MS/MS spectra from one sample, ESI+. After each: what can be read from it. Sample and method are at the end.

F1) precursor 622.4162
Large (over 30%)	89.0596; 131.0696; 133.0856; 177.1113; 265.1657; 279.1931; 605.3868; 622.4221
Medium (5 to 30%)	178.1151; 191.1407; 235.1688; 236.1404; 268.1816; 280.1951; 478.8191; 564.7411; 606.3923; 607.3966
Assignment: Precursor loses NH3 to 605.3868. Low-mass fragments fit 89.0596 C4H9O2+. Retention time: 72 s.

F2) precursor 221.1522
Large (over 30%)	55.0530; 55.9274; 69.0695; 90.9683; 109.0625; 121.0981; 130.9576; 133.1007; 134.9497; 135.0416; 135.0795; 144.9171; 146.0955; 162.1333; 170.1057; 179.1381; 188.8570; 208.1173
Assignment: Low-mass fragments fit 146.0955 C10H12N+, 133.1007 C10H13+, 69.0695 C5H9+. Retention time: 79 s.

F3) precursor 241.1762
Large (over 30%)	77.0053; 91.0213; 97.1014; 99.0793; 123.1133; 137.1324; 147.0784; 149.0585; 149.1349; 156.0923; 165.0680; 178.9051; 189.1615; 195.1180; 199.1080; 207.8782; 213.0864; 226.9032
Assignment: Unknown. Retention time: 72 s.

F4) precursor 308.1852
Large (over 30%)	234.1490 [C14H20NO2+ (loss of C3H6O2)]; 276.1590 [C16H22NO3+ (loss of CH4O)]
Medium (5 to 30%)	73.0644 [C4H9O+]; 83.0478; 123.0424; 134.0949; 137.1149; 176.1438 [C12H18N+]; 181.0836; 184.0715; 188.1438 [C13H18N+]; 235.1504; 236.1551; 249.8384; 277.1616
Small (up to 5%)	121.0994; 158.0956 [C11H12N+]; 202.1186
Assignment: Ion C17H26NO4+, likely [M+H]+ of C17H25NO4; structure open. Retention time: 70 s.

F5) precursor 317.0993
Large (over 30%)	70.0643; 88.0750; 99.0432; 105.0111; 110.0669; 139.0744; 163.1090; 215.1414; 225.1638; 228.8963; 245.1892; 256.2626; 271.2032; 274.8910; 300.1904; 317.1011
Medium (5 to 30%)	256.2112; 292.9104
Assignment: Low-mass fragments fit 88.0750 C4H10NO+, 70.0643 C4H8N+. Retention time: 91 s.

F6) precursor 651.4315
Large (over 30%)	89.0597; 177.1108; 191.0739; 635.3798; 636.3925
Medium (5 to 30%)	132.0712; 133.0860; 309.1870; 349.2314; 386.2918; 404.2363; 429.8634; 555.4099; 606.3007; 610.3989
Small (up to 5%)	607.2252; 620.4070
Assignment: Low-mass fragments fit 133.0860 C6H13O3+, 89.0597 C4H9O2+. Retention time: 55 s.

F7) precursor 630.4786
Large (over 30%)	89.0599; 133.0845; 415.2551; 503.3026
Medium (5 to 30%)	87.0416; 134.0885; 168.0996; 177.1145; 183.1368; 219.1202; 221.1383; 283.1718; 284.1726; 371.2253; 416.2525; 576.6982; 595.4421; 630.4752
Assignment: Tentative composition C31H68NO11+. Retention time: 59 s.

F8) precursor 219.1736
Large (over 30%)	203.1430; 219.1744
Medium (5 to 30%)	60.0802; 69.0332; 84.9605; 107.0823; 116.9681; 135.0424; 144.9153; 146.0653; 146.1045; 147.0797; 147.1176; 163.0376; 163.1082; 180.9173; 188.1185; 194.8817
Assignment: Low-mass fragments fit 147.1176 C11H15+. Retention time: 87 s.

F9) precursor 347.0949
Large (over 30%)	170.0359 [C11H6O2+•]; 186.0309 [C11H6O3+•]
Medium (5 to 30%)	57.0698 [C4H9+]; 89.0582; 138.0627; 143.0679 [C5H12NaO3+]; 172.0324; 183.1131; 185.0231; 185.0591 [C12H9O2+]; 187.0379 [C11H7O3+]; 222.9355; 232.0202; 233.0233; 240.0879; 289.1825; 330.8295; 347.0934 [C12H20NaO10+ (precursor)]
Assignment: Tentative composition C12H20NaO10+. Another ion of the same compound would help confirm this. Retention time: 62 s.

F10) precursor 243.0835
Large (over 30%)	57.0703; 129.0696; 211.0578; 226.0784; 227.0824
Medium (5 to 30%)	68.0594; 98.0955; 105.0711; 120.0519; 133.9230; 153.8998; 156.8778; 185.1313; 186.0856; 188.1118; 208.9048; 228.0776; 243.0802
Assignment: Precursor loses CH4O to 211.0578. Low-mass fragments fit 129.0696 C10H9+, 57.0703 C4H9+. Retention time: 57 s.

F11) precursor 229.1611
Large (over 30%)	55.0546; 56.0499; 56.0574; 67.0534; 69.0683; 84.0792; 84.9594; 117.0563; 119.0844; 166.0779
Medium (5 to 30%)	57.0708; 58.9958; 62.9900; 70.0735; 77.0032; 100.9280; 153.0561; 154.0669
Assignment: Low-mass fragments fit 67.0534 C5H7+, 55.0546 C4H7+. Retention time: 58 s.

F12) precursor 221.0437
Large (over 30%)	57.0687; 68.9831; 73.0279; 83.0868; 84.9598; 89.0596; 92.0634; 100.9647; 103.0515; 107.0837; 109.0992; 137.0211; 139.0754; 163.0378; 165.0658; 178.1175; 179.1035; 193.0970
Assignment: Low-mass fragments fit 73.0279 C3H5O2+. Retention time: 92 s.

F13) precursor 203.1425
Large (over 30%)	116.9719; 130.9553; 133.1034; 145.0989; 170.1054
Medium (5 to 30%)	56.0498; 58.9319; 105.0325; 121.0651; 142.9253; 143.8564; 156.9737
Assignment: Tentative composition C14H19O+. The call may need more than this one scan. Some main peaks are unassigned, so the spectrum may be mixed. Retention time: 57 s.

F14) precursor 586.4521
Large (over 30%)	89.0597 [C4H9O2+]; 133.0855 [C6H13O3+]; 157.1584 [C10H21O+]; 177.1116 [C8H17O4+]; 265.1632 [C12H25O6+]; 371.2268 [C16H35O9+]; 463.1338
Medium (5 to 30%)	71.0853 [C5H11+]; 183.1776; 201.1851 [C12H25O2+]; 255.1343; 283.1790 [C15H25NO4+•]; 287.2575 [C17H35O3+]; 295.1684; 415.2492; 421.3158; 545.2847; 571.3974
Assignment: Tentative composition C29H64NO10+. Retention time: 69 s.

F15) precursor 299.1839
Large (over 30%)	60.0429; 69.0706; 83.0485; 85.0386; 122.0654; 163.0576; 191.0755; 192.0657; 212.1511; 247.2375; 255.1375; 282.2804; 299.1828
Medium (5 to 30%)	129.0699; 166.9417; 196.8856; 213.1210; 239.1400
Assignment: Low-mass fragments fit 129.0699 C10H9+, 69.0706 C5H9+. Retention time: 58 s.

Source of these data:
Sample origin: Tunicata
Instrument: 6545 Q-TOF LC/MS
Preparation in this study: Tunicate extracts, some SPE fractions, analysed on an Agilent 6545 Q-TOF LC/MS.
Material: tunicate
Method: Agilent 6545 Q-TOF LC/MS
Data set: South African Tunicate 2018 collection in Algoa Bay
